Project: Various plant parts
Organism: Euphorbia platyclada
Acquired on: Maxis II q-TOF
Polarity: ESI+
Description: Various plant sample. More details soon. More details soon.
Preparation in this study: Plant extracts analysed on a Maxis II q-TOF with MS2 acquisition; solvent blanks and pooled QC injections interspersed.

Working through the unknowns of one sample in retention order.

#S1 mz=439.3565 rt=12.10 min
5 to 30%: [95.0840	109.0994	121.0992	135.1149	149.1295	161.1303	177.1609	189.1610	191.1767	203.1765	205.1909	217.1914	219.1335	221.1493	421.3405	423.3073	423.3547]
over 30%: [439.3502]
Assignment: Candidate ion formulas, none certain: C25H47N2O4+, score 0.08. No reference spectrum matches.

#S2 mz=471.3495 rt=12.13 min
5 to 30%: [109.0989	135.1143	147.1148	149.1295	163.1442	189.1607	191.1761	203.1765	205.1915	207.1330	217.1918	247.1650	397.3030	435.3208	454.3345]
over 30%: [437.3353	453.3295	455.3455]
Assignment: Ion formula probably C30H47O4+. This scan alone may not settle the call. Some main peaks are unassigned, so the spectrum may be mixed.

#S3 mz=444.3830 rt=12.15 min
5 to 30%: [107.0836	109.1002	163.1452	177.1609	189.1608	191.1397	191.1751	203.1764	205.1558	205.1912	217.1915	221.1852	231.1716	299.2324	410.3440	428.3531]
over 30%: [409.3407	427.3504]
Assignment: Composition C29H50NO2+; not identified further. This scan alone may not settle the call.

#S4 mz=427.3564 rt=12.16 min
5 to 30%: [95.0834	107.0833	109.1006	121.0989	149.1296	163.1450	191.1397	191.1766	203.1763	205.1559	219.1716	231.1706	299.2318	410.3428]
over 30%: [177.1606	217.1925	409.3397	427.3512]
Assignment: Composition C29H47O2+; not identified further. This scan alone may not settle the call.

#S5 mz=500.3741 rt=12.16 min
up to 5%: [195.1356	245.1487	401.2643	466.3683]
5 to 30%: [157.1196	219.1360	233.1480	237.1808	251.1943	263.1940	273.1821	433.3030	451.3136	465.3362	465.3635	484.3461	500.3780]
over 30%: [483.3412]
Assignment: Ion formula probably C31H50NO4+. Estimated probability 0.57.
Peaks:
- 195.1356 = C12H19O2+
- 219.1360 = C14H19O2+
- 273.1821 = C18H25O2+
- 401.2643 = C25H37O4+ loss of C6H13N
- 465.3362 = C31H45O3+ loss of H2O + NH3
- 483.3412 = C31H47O4+ loss of NH3
- 500.3780 = C31H50NO4+ precursor

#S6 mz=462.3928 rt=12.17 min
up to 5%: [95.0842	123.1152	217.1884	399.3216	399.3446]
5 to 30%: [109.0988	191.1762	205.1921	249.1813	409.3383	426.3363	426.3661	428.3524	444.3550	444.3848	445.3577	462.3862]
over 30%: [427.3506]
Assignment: Candidate ion formulas, none certain: C24H52N3O5+, score 0.35. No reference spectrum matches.

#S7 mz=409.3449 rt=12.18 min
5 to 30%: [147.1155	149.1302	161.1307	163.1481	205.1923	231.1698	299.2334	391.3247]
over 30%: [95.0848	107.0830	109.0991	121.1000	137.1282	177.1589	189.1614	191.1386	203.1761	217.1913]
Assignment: Candidate ion formulas, none certain: C24H45N2O3+, score 0.10. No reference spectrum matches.

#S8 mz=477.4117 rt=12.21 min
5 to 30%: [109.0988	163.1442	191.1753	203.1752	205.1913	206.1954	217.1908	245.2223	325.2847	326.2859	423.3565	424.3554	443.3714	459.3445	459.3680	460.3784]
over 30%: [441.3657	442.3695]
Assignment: Ion formula probably C30H54NO3+. The selected precursor is its M+1 isotope peak.

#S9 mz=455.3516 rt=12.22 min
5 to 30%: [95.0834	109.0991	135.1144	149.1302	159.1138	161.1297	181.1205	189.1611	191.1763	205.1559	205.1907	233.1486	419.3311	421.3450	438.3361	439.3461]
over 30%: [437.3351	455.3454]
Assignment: Composition C30H47O3+; not identified further. This scan alone may not settle the call.

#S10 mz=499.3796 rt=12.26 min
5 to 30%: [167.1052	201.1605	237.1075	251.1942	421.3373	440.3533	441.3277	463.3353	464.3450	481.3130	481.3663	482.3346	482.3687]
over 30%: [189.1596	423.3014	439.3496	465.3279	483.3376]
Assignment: Ion formula probably C32H51O4+. This scan alone may not settle the call. Some main peaks are unassigned, so the spectrum may be mixed.

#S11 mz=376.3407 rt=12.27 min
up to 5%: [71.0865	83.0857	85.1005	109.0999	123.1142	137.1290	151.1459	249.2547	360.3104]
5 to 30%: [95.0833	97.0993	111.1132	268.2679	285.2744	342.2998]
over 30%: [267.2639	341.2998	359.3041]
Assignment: Composition C21H46NO4+; not identified further. This scan alone may not settle the call.

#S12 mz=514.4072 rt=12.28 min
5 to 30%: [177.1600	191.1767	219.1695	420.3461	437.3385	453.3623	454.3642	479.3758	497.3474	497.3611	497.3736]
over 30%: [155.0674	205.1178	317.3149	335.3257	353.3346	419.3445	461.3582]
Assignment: Formula: undetermined. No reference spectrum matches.

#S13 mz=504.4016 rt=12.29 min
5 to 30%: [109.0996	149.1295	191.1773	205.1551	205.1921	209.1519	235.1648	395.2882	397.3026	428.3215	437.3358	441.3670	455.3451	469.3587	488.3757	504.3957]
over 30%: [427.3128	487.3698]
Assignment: Composition C31H54NO4+; not identified further. This scan alone may not settle the call.

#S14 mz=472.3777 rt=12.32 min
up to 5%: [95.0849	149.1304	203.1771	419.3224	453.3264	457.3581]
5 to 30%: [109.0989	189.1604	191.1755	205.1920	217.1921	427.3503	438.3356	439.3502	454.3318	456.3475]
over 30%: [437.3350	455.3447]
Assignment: Composition C30H50NO3+; not identified further. This scan alone may not settle the call.

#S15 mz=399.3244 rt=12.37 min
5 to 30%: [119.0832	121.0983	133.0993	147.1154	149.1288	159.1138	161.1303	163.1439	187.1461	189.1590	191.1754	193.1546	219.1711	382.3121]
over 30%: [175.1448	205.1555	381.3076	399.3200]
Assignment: Composition C27H43O2+; not identified further. This scan alone may not settle the call. Some main peaks are unassigned, so the spectrum may be mixed.
